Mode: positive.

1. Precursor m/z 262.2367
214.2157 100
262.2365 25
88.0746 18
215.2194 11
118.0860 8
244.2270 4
Ion C14H32NO3+, likely [M+H]+ of C14H31NO3; structure open. Elutes at 315 s.
Chance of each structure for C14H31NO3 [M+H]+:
N,N-bis(2-hydroxyethyl)decan-1-amine oxide, CCCCCCCCCC[N+]([O-])(CCO)CCO 35%
not listed 65%
Peak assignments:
88.0746: C4H10NO+
118.0860: C5H12NO2+
214.2157: C13H28NO+ (CH4O2 lost)
262.2365: C14H32NO3+ precursor

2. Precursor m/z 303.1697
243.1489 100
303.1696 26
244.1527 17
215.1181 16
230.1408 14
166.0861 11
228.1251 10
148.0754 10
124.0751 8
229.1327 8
Tentatively CCC1=C(C)C(=O)NC1=Cc1[nH]c(C)c(CCC(=O)O)c1C or a related isomer (C17H22N2O3, [M+H]+). Likely class: Tetrapyrroles and derivatives. Elutes at 320 s.
Chance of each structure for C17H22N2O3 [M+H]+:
CCC1=C(C)C(=O)NC1=Cc1[nH]c(C)c(CCC(=O)O)c1C 29%
CCC1=C(CC)C(=Cc2[nH]cc(CCC(=O)O)c2C)NC1=O 5%
CCC1=C(C)C(=O)NC1=Cc1cc(C)c(CCCC(=O)O)[nH]1 4%
not listed 62%
Peak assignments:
124.0751: C7H10NO+
148.0754: C9H10NO+
166.0861: C9H12NO2+
215.1181: C13H15N2O+ (C4H8O2 lost)
229.1327: C14H17N2O+ (C3H6O2 lost)
243.1489: C15H19N2O+ (C2H4O2 lost)
303.1696: C17H23N2O3+ precursor

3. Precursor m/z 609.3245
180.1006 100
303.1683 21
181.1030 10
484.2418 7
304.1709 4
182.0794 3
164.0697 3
Ion C33H45N4O7+, likely [M+H]+ of C33H44N4O7; structure open. Likely class: Tetrapyrroles and derivatives. This scan alone may not settle the call. Elutes at 305 s.
Chance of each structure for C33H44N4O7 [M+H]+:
CCC1=C(C)C(Cc2[nH]c(Cc3[nH]c(CC4NC(=O)C(C)=C4CCO)c(C)c3CCC(=O)O)c(CCC(=O)O)c2C)NC1=O 22%
CC=C1C(=O)NC(Cc2[nH]c(Cc3[nH]c(=CC4NC(=O)C(C)C4CC)c(=CO)c3CCC(=O)O)c(CCC(=O)O)c2C)C1C 3%
CCC1C(=O)NC(Cc2[nH]c(Cc3[nH]c(C=C4NC(=O)C(C)C4CC)c(C)c3CCC(=O)O)c(CCC(=O)O)c2C)C1=CO 3%
not listed 72%
Peak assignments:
484.2418: C26H34N3O6+

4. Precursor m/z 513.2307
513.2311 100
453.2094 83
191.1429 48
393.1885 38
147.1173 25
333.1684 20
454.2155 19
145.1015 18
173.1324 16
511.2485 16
Neutral losses: C2H4O2 to 453.2094, C6H12O6 to 333.1684. Formula candidates: C32H33O6+, score 0.15. Elutes at 332 s.

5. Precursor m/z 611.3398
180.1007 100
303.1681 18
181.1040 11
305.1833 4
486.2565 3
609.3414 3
Ion C33H47N4O7+, likely [M+H]+ of C33H46N4O7; structure open. Likely class: Tetrapyrroles and derivatives. Elutes at 307 s.

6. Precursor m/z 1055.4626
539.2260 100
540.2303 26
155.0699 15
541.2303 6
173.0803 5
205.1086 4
The ion is C56H72NaO18+. Another ion of the same compound would help confirm this. Much of the strong signal is not assigned to this ion. Elutes at 325 s.

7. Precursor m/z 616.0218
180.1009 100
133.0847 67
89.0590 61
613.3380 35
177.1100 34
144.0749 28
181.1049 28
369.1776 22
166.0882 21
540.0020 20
By mass alone: 89.0590 C4H9O2+. Elutes at 301 s.

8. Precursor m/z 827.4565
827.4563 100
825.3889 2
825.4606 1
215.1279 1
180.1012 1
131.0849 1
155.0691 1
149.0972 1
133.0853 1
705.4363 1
Tentative composition C44H68NaO13+. Elutes at 308 s.
Peak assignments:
149.0972: C10H13O+
827.4563: C44H68NaO13+ precursor

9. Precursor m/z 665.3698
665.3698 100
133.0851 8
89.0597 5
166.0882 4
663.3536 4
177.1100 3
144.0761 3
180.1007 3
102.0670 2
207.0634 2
By mass alone: 89.0597 C4H9O2+. Elutes at 315 s.

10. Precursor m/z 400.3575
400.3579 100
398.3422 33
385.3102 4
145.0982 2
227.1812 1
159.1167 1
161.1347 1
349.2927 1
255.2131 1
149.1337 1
Formula candidates: C27H46NO+, score 0.53. The first would be C27H45NO as [M+H]+. Elutes at 339 s.

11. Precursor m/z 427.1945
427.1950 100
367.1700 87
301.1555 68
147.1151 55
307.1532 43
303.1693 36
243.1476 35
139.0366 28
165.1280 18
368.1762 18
Neutral losses: C2H4O2 to 367.1700. Formula candidates: C16H31N2O11+, score 0.15. Elutes at 329 s.

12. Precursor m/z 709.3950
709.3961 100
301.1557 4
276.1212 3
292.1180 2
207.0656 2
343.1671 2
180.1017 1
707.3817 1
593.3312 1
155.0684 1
No confident match or formula. Elutes at 317 s.

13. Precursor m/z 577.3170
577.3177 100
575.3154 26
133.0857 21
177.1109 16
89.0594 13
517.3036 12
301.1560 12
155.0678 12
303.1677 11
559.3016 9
Neutral losses: H2O to 559.3016. By mass alone: 89.0594 C4H9O2+. Elutes at 312 s.

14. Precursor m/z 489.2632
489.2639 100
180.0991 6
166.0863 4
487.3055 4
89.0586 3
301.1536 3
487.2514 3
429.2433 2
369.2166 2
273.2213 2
Neutral losses: C2H4O2 to 429.2433. By mass alone: 89.0586 C4H9O2+. Elutes at 305 s.

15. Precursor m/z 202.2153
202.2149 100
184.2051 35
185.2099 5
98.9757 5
Tentative composition C12H28NO+. Elutes at 308 s.
Chance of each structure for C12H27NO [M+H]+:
1-aminododecan-2-ol, CCCCCCCCCCC(O)CN 12%
not listed 88%
Peak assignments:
184.2051: C12H26N+ (H2O lost)
202.2149: C12H28NO+ precursor

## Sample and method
Organism or sample type: Homo sapiens
Mass spectrometer: maXis
Study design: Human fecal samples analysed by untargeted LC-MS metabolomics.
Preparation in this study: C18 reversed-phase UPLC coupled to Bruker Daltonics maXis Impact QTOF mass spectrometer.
Sample: material: feces; method: C18 reversed-phase UPLC, Bruker maXis Impact QTOF
Study: ONR - Human- QTOF
